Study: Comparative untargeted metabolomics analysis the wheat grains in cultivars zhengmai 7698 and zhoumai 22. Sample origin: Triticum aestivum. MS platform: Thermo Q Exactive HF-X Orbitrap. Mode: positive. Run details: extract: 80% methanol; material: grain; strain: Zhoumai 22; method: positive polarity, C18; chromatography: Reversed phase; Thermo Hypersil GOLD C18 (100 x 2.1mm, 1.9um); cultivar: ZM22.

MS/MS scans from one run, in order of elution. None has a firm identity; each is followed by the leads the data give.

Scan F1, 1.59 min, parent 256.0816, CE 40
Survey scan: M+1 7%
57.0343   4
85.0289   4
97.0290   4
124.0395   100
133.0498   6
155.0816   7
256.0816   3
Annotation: Tentatively ribosylnicotinic acid, O=C([O-])c1ccc[n+](C2OC(CO)C(O)C2O)c1 (C11H13NO6, [M+H]+).
Chance of each structure for C11H13NO6 [M+H]+: ribosylnicotinic acid, O=C([O-])c1ccc[n+](C2OC(CO)C(O)C2O)c1, p=0.68; O=C([O-])c1ccc[n+](C2OCC(O)C(O)C2O)c1, p=0.06; something else, p=0.26
Peak assignments: 256.0816: precursor; 133.0498: C5H9O4+; 124.0395: C6H6NO2+; 85.0289: C4H5O2+; 57.0343: C3H5O+

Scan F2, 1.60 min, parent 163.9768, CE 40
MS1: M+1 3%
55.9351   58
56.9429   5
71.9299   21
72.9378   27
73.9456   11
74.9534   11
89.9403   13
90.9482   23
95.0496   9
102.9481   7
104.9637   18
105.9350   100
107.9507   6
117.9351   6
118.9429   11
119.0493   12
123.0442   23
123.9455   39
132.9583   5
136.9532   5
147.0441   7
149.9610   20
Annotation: Likely inorganic or metal-containing ion.

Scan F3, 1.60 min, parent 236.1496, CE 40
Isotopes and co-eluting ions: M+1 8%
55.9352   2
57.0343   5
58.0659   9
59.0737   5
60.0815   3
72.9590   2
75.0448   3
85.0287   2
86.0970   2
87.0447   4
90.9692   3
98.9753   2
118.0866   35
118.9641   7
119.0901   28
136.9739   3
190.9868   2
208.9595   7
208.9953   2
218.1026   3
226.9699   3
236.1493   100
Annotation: Tentative composition C10H22NO5+.
Peak assignments: 236.1493: precursor; 118.0866: C5H12NO2+; 87.0447: C4H7O2+; 86.0970: C5H12N+; 85.0287: C4H5O2+; 75.0448: C3H7O2+; 60.0815: C3H10N+; 58.0659: C3H8N+; 57.0343: C3H5O+

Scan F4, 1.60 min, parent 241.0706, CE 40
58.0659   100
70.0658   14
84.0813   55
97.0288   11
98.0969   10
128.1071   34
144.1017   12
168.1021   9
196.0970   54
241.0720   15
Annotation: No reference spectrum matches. No confident formula. Fragments with one fitting formula: 97.0288 C5H5O2+, 70.0658 C4H8N+, 58.0659 C3H8N+. The spectrum may be mixed.

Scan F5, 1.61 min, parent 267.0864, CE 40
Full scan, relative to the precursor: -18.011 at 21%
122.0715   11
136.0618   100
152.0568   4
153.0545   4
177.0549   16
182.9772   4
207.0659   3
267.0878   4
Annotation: Tentative composition C13H15O6+. This ion alone may not settle the call. Much of the strong signal is not assigned to this ion.

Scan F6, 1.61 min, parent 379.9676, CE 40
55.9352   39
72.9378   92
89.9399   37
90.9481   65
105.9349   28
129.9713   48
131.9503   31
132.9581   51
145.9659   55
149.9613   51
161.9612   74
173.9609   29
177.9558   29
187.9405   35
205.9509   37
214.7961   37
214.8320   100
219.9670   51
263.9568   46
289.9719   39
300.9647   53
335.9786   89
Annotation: Likely inorganic or metal-containing ion.

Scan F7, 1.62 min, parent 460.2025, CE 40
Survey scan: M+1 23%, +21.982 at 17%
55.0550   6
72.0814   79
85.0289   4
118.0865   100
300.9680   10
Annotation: Tentative composition C17H34NO13+. This ion alone may not settle the call.
Peak assignments: 118.0865: C5H12NO2+; 85.0289: C4H5O2+; 72.0814: C4H10N+; 55.0550: C4H7+

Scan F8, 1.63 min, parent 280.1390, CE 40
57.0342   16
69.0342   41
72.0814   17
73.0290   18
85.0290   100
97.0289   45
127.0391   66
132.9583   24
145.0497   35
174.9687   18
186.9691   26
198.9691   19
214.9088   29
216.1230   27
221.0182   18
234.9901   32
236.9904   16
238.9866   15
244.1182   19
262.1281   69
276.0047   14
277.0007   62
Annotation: C11H22NO7+; most likely C11H21NO7 as [M+H]+. No structure assigned. The spectrum may be mixed.
Peak assignments: 262.1281: C11H20NO6+ loss of H2O; 244.1182: C11H18NO5+ loss of 2 H2O; 216.1230: C10H18NO4+ loss of CH2O2 + H2O; 145.0497: C6H9O4+; 127.0391: C6H7O3+; 97.0289: C5H5O2+; 85.0290: C4H5O2+; 73.0290: C3H5O2+; 72.0814: C4H10N+; 69.0342: C4H5O+; 57.0342: C3H5O+
